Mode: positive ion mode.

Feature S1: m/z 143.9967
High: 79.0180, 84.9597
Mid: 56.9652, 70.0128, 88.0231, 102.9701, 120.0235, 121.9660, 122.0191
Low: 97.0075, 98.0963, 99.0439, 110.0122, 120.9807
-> Likely inorganic or metal-containing ion. A better scan would help confirm this. Estimated probability 0.78. Observed at 254 s.

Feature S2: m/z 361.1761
High: 255.1126 [C15H15N2O2+], 297.1227 [C17H17N2O3+ loss of C2H8O2]
Mid: 227.1181 [C14H15N2O+], 240.0885 [C14H12N2O2+•], 315.1333 [C17H19N2O4+ loss of C2H6O]
Low: 210.0915, 225.0783, 238.0863, 243.1114, 256.1169, 269.1282 [C16H17N2O2+ loss of C3H8O3], 280.0964 [C17H14NO3+ loss of C2H11NO2], 298.1292, 343.1656 [C19H23N2O4+ loss of H2O]
-> Tentative composition C19H25N2O5+. A better scan would help confirm this. Estimated probability 0.79. Observed at 238 s.

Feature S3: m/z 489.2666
High: 489.2643 [C22H42NaO10+ (precursor)]
Mid: 89.0597 [C4H9O2+]
Low: 73.0285 [C3H5O2+], 73.0648 [C4H9O+], 80.0542, 87.0440 [C4H7O2+], 102.0675, 133.0859, 177.1122 [C8H17O4+], 287.1457 [C12H24NaO6+], 299.1383, 327.0920, 355.2628, 401.1297
-> Tentative composition C22H42NaO10+. Another ion of the same compound would help confirm this. Estimated probability 0.73. Observed at 252 s.

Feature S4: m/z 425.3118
High: 59.0496 [C3H7O+]
Mid: 89.0596 [C4H9O2+ from *COC(C)CO], 117.0909 [C6H13O2+], 145.1011 [C11H13+], 213.1480 [C12H21O3+], 253.1951, 255.2101, 305.1357, 353.2474, 365.1565, 371.2584
Low: 93.0699 [C7H9+], 121.1011 [C9H13+], 214.1516
-> [M+H]+ of C21H44O8: PPG (7), CC(O)COC(C)COC(C)COC(C)COC(C)COC(C)COC(C)CO. Likely class: Organooxygen compounds. A better scan would help confirm this. Estimated probability 0.91. Observed at 251 s.
Chance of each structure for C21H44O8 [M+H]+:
0.91 PPG (7), CC(O)COC(C)COC(C)COC(C)COC(C)COC(C)COC(C)CO
0.09 not listed

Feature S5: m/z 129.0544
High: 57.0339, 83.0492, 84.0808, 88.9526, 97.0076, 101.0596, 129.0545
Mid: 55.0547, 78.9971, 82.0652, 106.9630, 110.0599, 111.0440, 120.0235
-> Mass differences fit H2O to 111.0440, CO to 101.0596, CH2O2 to 83.0492, C2H2O3 to 55.0547. Fragments with one fitting formula: 111.0440 C6H7O2+, 101.0596 C5H9O2+, 83.0492 C5H7O+, 57.0339 C3H5O+, 55.0547 C4H7+. Observed at 247 s.

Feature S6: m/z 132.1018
High: 86.0965 [C5H12N+ loss of CH2O2]
Mid: 88.0231
Low: 56.9652, 60.0448, 69.0701 [C5H9+ loss of CH5NO2], 79.0180, 87.0996, 88.0042, 97.0284, 99.0032, 103.0541, 114.0914, 122.0192, 132.1018 [C6H14NO2+ (precursor)]
-> Tentatively Leucine, CC(C)CC(N)C(=O)O or a related isomer (C6H13NO2, [M+H]+). Likely class: Carboxylic acids and derivatives. Estimated probability 0.50. Observed at 240 s.
Chance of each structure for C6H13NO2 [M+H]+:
0.50 Leucine, CC(C)CC(N)C(=O)O
0.08 Isoleucine, CCC(C)C(N)C(=O)O
0.03 Norleucine, CCCCC(N)C(=O)O
0.39 not listed

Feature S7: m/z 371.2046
High: 353.2476, 371.2040 [C17H32NaO7+ (precursor)]
Mid: 89.0597 [C4H9O2+], 95.0855 [C7H11+], 121.0647 [C8H9O+], 121.1011 [C9H13+], 145.1011 [C11H13+], 157.1012 [C12H13+], 159.1168 [C12H15+], 171.1167 [C13H15+], 197.1323 [C15H17+], 211.1480 [C16H19+], 225.1637, 335.2365
-> Tentative composition C17H32NaO7+. Estimated probability 0.68. Observed at 235 s.

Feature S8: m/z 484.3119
High: 229.1433 [C12H21O4+]
Mid: 81.0700 [C6H9+], 89.0597 [C4H9O2+], 133.0860, 355.2629, 395.2953
Low: 87.0441 [C4H7O2+], 95.0856 [C7H11+], 107.0854 [C8H11+], 121.1010 [C9H13+], 145.1011 [C11H13+], 251.1793 [C19H23+], 273.1685, 337.2519
-> Ion C22H46NO10+, likely [M+NH4]+ of C22H42O10; structure open. Estimated probability 0.73. Observed at 253 s.
Chance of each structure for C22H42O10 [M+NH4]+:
0.12 bis[2-[2-(2-hydroxyethoxy)ethoxy]ethyl] decanedioate, O=C(CCCCCCCCC(=O)OCCOCCOCCO)OCCOCCOCCO
0.06 O=C(O)CCCCCCCCC(=O)OCCOCCOCCOCCOCCOCCO (in silico)
0.82 not listed

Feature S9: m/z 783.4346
High: 783.4349 [C35H68NaO17+ (precursor)]
Mid: 79.0544 [C6H7+], 81.0336 [C5H5O+], 83.0493 [C5H7O+], 89.0596 [C4H9O2+], 91.0542 [C7H7+]
Low: 81.0699 [C6H9+], 93.0698 [C7H9+], 95.0491 [C6H7O+], 95.0855 [C7H11+], 105.0698 [C8H9+], 117.0701 [C9H9+], 131.0859 [C10H11+], 355.2636 [C24H35O2+]
-> Ion C35H68NaO17+, likely [M+Na]+ of C35H68O17; structure open. Another ion of the same compound would help confirm this. Estimated probability 0.79. Observed at 254 s.

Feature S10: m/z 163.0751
High: 105.0334 [C7H5O+ loss of C3H6O]
Mid: 84.9597, 100.0242, 163.0752 [C10H11O2+ (precursor)]
Low: 56.9652, 102.9703, 103.0542, 106.0369, 111.0203, 118.0347, 120.0256, 131.0489 [C9H7O+ loss of CH4O], 139.9818, 140.0297
-> Ion C10H11O2+, likely [M+H]+ of C10H10O2; structure open. Estimated probability 0.74. Observed at 249 s.
Chance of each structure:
0.17 Benzoylacetone, CC(=O)CC(=O)c1ccccc1 as [M+H]+
0.05 Allyl benzoate, C=CCOC(=O)c1ccccc1 as [M+H]+
0.03 CC(C)C(=O)c1ccc(O)c(O)c1 as [M+H-H2O]+
0.75 not listed

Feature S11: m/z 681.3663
High: 89.0597 [C4H9O2+], 681.3666 [C30H58NaO15+ (precursor)]
Mid: 87.0440 [C4H7O2+], 133.0860
Low: 71.0493 [C4H7O+], 73.0287 [C3H5O2+], 79.0544 [C6H7+], 81.0336 [C5H5O+], 83.0492 [C5H7O+], 85.0283 [C4H5O2+], 95.0852 [C7H11+], 99.0440 [C5H7O2+], 121.0645 [C8H9O+], 131.0857 [C10H11+]
-> Ion C30H58NaO15+, likely [M+Na]+ of C30H58O15; structure open. Another ion of the same compound would help confirm this. Estimated probability 0.86. Observed at 235 s.

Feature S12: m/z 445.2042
High: 131.0491 [C9H7O+], 147.0440 [C9H7O2+]
Mid: 101.0597 [C5H9O2+], 118.0862, 132.0525, 148.0473, 179.0702 [C10H11O3+], 445.2005 [C19H34NaO10+ (precursor)]
Low: 89.0598 [C4H9O2+], 100.0757, 103.0542 [C8H7+], 119.0492, 133.0858, 180.0737
-> Ion C19H34NaO10+, likely [M+Na]+ of C19H34O10; structure open. A better scan would help confirm this. Estimated probability 0.74. Observed at 233 s.

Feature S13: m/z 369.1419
High: 323.0998 [C16H16N2NaO4+ loss of C2H6O]
Mid: 279.1098 [C15H16N2NaO2+ loss of C3H6O3], 369.1438 [C18H22N2NaO5+ (precursor)]
Low: 81.0683, 89.0579, 95.0836, 109.0991, 135.1147, 147.1147, 161.1325 [C12H17+], 297.1199, 324.1033, 350.2803, 352.6692
-> Tentative composition C18H22N2NaO5+. Another ion of the same compound would help confirm this. Estimated probability 0.54. Observed at 230 s.

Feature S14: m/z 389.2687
High: 89.0597, 133.0859, 353.2477 [C24H33O2+ loss of 2 H2O], 371.2044, 371.2582 [C24H35O3+ loss of H2O]
Mid: 95.0855 [C7H11+], 145.1013 [C11H13+], 157.1011 [C12H13+], 159.1169 [C12H15+], 183.1263, 197.1322 [C15H17+], 211.1479 [C16H19+], 317.2263 [C24H29+ loss of H8O4], 335.2365 [C24H31O+ loss of 3 H2O]
-> Composition C24H37O4+; not identified further. Likely class: Steroids and steroid derivatives. Estimated probability 0.99. Observed at 237 s.

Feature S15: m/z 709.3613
High: 89.0597 [C4H9O2+], 133.0860, 709.3611 [C31H58NaO16+ (precursor)]
Mid: 81.0336 [C5H5O+], 83.0491 [C5H7O+], 87.0441 [C4H7O2+], 495.2373
Low: 79.0544 [C6H7+], 81.0698 [C6H9+], 91.0542 [C7H7+], 93.0698 [C7H9+], 105.0699 [C8H9+], 107.0855 [C8H11+], 177.1125 [C8H17O4+]
-> Ion C31H58NaO16+, likely [M+Na]+ of C31H58O16; structure open. Likely class: Carboxylic acids and derivatives. Another ion of the same compound would help confirm this. Estimated probability 0.85. Observed at 252 s.

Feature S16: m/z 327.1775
High: 327.1773 [C15H28NaO6+ (precursor)]
Mid: 89.0597 [C4H9O2+], 133.0859
Low: 79.0543, 81.0702, 87.0441 [C4H7O2+], 95.0854, 107.0854 [C8H11+], 125.0208, 131.0493 [C9H7O+], 177.1122 [C8H17O4+], 227.1040, 249.1167, 267.1198 [C12H20NaO5+ loss of C3H8O]
-> Ion C15H28NaO6+, likely [M+Na]+ of C15H28O6; structure open. A better scan would help confirm this. Estimated probability 0.75. Observed at 229 s.

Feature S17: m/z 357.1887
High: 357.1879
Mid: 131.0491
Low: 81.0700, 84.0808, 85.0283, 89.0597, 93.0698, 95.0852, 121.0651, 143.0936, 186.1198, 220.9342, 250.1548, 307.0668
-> Fragments with one fitting formula: 121.0651 C8H9O+, 95.0852 C7H11+, 93.0698 C7H9+, 89.0597 C4H9O2+, 85.0283 C4H5O2+, 84.0808 C5H10N+, 81.0700 C6H9+. Often a marker: 89.0597 (polyethylene glycol unit), 84.0808 (lysine or pipecolate immonium); isomers are possible. Observed at 240 s.

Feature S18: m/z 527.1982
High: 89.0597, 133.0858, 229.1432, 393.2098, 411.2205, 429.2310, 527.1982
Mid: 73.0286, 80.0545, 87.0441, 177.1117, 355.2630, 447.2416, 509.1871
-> Mass differences fit H2O to 509.1871, SO3 to 447.2416. Fragments with one fitting formula: 89.0597 C4H9O2+, 87.0441 C4H7O2+, 73.0286 C3H5O2+. Often a marker: 89.0597 (polyethylene glycol unit); isomers are possible. Observed at 255 s.

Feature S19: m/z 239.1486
High: 59.0496 [C3H7O+], 89.0597 [C4H9O2+], 105.0335 [C7H5O+], 163.0753
Mid: 133.0859
Low: 57.0340 [C3H5O+], 95.0490, 106.0367, 117.0910, 123.0440, 164.0793, 198.0005, 216.0116, 239.1463 [C10H23O6+ (precursor)]
-> Tentatively pentaethylene glycol, OCCOCCOCCOCCOCCO (C10H22O6, [M+H]+). Estimated probability 0.53. Observed at 253 s.
Chance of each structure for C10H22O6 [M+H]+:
0.53 pentaethylene glycol, OCCOCCOCCOCCOCCO
0.47 not listed

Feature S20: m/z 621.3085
High: 89.0597 [C4H9O2+], 621.3092 [C27H50NaO14+ (precursor)]
Mid: 73.0287 [C3H5O2+], 87.0441 [C4H7O2+], 133.0858, 177.1120 [C8H17O4+], 407.1891
Low: 73.0651 [C4H9O+], 102.0676, 284.1379, 563.3027 [C25H48NaO12+ loss of C2H2O2], 599.3318, 599.6627, 606.6542
-> Ion C27H50NaO14+, likely [M+Na]+ of C27H50O14; structure open. Likely class: Carboxylic acids and derivatives. Another ion of the same compound would help confirm this. Estimated probability 0.89. Observed at 246 s.

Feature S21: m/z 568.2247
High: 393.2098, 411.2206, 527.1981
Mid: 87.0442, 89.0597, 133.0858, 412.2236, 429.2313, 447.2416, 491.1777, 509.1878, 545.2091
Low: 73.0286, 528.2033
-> Fragments with one fitting formula: 89.0597 C4H9O2+, 87.0442 C4H7O2+, 73.0286 C3H5O2+. Often a marker: 89.0597 (polyethylene glycol unit); isomers are possible. Observed at 253 s.

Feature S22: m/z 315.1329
High: 227.1178 [C14H15N2O+ loss of C3H4O3], 255.1125 [C15H15N2O2+ loss of C2H4O2], 269.1281 [C16H17N2O2+ loss of CH2O2], 287.1384 [C16H19N2O3+ loss of CO]
Mid: 253.1330 [C16H17N2O+ loss of CH2O3], 297.1225 [C17H17N2O3+ loss of H2O]
Low: 134.0600 [C8H8NO+], 152.0706 [C8H10NO2+], 199.1227 [C13H15N2+], 212.0933, 228.1213, 241.1334 [C15H17N2O+ loss of C2H2O3], 256.1154, 315.1318 [C17H19N2O4+ (precursor)]
-> Ion C17H19N2O4+, likely [M+H]+ of C17H18N2O4; structure open. Likely class: Tetrapyrroles and derivatives. Estimated probability 0.81. Observed at 226 s.
Chance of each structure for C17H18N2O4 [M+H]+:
0.18 C=CC1=C(C)C(=O)NC1=Cc1[nH]c(C=O)c(CCC(=O)O)c1C
0.06 C=CC1=C(C)C(=Cc2[nH]c(C=O)c(CCC(=O)O)c2C)NC1=O
0.76 not listed

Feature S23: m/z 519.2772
High: 519.2775 [C23H44NaO11+ (precursor)]
Mid: 89.0597 [C4H9O2+], 133.0859
Low: 73.0286 [C3H5O2+], 73.0650 [C4H9O+], 80.0546, 87.0441 [C4H7O2+], 102.0675, 144.0772, 166.0900, 177.1121 [C8H17O4+], 188.1033, 221.1384 [C10H21O5+], 331.1727 [C14H28NaO7+]
-> Ion C23H44NaO11+, likely [M+Na]+ of C23H44O11; structure open. Another ion of the same compound would help confirm this. Estimated probability 0.81. Observed at 237 s.

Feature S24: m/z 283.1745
High: 89.0597 [C4H9O2+], 133.0859
Mid: 81.0700 [C6H9+], 244.1402, 262.1506
Low: 56.9652, 57.0704 [C4H9+], 69.0702 [C5H9+], 83.0856 [C6H11+], 95.0855 [C7H11+], 235.1347, 253.1453, 271.1556, 277.1224
-> Tentatively Hexaethylene glycol, OCCOCCOCCOCCOCCOCCO (C12H26O7, [M+H]+). Estimated probability 0.58. Observed at 246 s.
Chance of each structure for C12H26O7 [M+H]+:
0.58 Hexaethylene glycol, OCCOCCOCCOCCOCCOCCO
0.42 not listed

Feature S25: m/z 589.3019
High: 89.0597, 343.1653 [C19H23N2O4+]
Mid: 87.0442 [C4H7O2+], 133.0859, 137.0630, 174.0725, 196.0853, 344.1693, 589.3018 [C33H41N4O6+ (precursor)]
Low: 73.0286 [C3H5O2+], 82.0177, 131.0596 [C8H7N2+], 152.0594, 218.0992
-> Tentative composition C33H41N4O6+. Likely class: Tetrapyrroles and derivatives. A better scan would help confirm this. Estimated probability 0.84. Observed at 242 s.

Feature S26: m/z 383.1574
High: 324.1075 [C16H17N2NaO4+•], 383.1589 [C19H24N2NaO5+ (precursor)]
Mid: 73.0287 [C3H5O2+], 81.0699 [C6H9+], 84.0809 [C5H10N+], 87.0441 [C4H7O2+], 89.0597, 121.0645 [C8H9O+], 190.1332, 199.1327 [C11H19O3+]
Low: 95.0854 [C7H11+], 109.1009 [C8H13+], 133.0858, 359.0916
-> Tentative composition C19H24N2NaO5+. Another ion of the same compound would help confirm this. Estimated probability 0.68. Observed at 238 s.

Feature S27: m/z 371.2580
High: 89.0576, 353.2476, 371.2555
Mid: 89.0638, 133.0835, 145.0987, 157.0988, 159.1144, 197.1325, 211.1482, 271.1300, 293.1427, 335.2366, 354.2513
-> Composition C24H35O3+; not identified further. A better scan would help confirm this. Observed at 237 s.

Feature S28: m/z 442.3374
High: 59.0495 [C3H7O+], 353.2474, 371.2580
Mid: 117.0909 [C6H13O2+], 175.1328 [C9H19O3+], 335.2364
Low: 57.0339 [C3H5O+], 157.1013, 159.1167 [C12H15+], 211.1479 [C16H19+], 317.2260, 354.2511, 372.2613, 389.2683
-> Tentatively PPG (7), CC(O)COC(C)COC(C)COC(C)COC(C)COC(C)COC(C)CO (C21H44O8, [M+NH4]+). Another ion of the same compound would help confirm this. Estimated probability 0.56. Observed at 250 s.

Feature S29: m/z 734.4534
High: 215.1278 [C11H19O4+]
Mid: 89.0596 [C4H9O2+], 133.0858, 259.1535 [C13H23O5+], 303.1792 [C15H27O6+]
Low: 87.0440 [C4H7O2+], 97.1011 [C7H13+], 99.0439, 125.0960 [C8H13O+], 177.1121 [C8H17O4+], 197.1170, 216.1311, 241.1433, 347.2065 [C17H31O7+]
-> Ion C33H68NO16+, likely [M+NH4]+ of C33H64O16; structure open. Estimated probability 0.86. Observed at 252 s.

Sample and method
Organism or sample type: Homo sapiens
Acquired on: Q Exactive
Study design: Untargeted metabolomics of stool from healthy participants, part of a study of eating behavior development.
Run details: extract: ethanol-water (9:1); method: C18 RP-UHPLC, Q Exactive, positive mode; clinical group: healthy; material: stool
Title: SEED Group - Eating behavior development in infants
